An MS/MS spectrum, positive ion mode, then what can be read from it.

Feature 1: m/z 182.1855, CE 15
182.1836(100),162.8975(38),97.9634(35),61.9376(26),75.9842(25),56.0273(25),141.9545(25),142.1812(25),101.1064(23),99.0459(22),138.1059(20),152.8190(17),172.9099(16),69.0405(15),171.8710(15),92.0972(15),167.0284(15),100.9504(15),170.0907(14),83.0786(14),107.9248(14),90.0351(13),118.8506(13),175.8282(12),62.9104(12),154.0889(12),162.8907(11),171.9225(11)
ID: Not annotated. Observed at 454 s.

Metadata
Mass spectrometer: Waters SYNAPT G2-S
